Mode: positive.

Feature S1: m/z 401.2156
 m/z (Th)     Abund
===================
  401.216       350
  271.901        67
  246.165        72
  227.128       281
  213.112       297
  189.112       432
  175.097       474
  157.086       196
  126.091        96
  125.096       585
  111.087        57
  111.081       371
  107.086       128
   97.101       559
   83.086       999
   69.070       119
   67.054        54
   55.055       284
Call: Tentative composition C20H33O8+. (p = 0.70). It comes off at 261 s.

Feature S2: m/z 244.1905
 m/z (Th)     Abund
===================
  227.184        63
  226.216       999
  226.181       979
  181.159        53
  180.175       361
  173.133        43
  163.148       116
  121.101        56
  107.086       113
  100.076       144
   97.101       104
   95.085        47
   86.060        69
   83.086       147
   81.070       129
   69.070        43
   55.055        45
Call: Neutral losses: H2O to 226.181, CH2O2 + H2O to 180.175. Fragment formulas: 226.181 C13H24NO2+, 180.175 C12H22N+, 100.076 C5H10NO+, 83.086 C6H11+. Ion C13H26NO3+, likely [M+H]+ of C13H25NO3; structure open. (p = 0.97). It comes off at 262 s.
Possible structures for C13H25NO3 [M+H]+ (probability): 13-amino-13-oxotridecanoic acid, NC(=O)CCCCCCCCCCCC(=O)O (in silico) (9%); N-Undecanoylglycine, CCCCCCCCCCC(=O)NCC(=O)O (5%); not listed (86%)

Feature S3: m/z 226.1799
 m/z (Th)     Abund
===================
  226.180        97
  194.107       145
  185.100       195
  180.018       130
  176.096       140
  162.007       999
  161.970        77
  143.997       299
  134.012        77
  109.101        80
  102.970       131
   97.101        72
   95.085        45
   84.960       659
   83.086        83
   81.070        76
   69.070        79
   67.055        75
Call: Tentative composition C13H24NO2+. A better scan would help confirm this. Some main peaks are unassigned, so the spectrum may be mixed. It comes off at 262 s.

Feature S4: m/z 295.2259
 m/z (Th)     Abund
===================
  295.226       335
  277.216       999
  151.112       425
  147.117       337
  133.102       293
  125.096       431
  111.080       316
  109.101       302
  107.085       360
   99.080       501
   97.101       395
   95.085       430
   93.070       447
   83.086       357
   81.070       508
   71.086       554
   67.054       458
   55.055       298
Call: Neutral losses: H2O to 277.216. Peaks explained: 277.216 C18H29O2+, 81.070 C6H9+, 71.086 C5H11+. Ion C18H31O3+, likely [M+H]+ of C18H30O3; structure open. Class: Fatty Acyls. (p = 0.96). It comes off at 263 s.

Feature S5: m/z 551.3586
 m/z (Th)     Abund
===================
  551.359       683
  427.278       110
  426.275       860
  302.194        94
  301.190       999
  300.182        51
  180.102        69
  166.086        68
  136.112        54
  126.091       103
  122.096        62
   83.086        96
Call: Fragments: 426.275 C25H36N3O3+, 301.190 C18H25N2O2+, 126.091 C7H12NO+, 83.086 C6H11+. Tentative composition C32H47N4O4+. (p = 0.50). It comes off at 263 s.

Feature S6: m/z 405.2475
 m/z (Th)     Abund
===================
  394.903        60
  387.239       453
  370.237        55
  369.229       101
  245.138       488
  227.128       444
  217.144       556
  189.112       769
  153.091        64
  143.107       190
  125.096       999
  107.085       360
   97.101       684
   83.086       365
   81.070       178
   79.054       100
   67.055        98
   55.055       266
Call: Fragments: 189.112 C9H17O4+, 125.096 C8H13O+, 97.101 C7H13+. Tentative composition C20H37O8+. It comes off at 265 s.

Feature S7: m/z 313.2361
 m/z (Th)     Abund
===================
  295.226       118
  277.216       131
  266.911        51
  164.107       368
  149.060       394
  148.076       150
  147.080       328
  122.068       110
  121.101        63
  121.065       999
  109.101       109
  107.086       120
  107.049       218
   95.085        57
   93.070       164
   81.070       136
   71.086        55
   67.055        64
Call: Neutral losses: H2O to 295.226, 2 H2O to 277.216. Main product ions: 149.060 C9H9O2+, 147.080 C10H11O+, 121.065 C8H9O+, 107.049 C7H7O+, 93.070 C7H9+, 81.070 C6H9+. Tentative composition C18H33O4+. (p = 0.52). It comes off at 265 s.

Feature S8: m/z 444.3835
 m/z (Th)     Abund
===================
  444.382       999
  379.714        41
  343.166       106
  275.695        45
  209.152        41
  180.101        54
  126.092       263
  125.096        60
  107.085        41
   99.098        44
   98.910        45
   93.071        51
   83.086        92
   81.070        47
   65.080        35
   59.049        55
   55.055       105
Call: Assigned ions: 126.092 C7H12NO+, 83.086 C6H11+, 55.055 C4H7+. Tentative composition C29H50NO2+. (p = 0.76). It comes off at 267 s.

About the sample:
Organism: Homo sapiens
Instrument: Q Exactive
Study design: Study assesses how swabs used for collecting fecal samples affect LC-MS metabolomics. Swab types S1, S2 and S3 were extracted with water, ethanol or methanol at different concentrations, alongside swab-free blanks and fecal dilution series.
Material: feces
Dilution factor: DF10
Dose: 10 mg feces
Method: C18 RP-UHPLC Q Exactive positive
Dataset: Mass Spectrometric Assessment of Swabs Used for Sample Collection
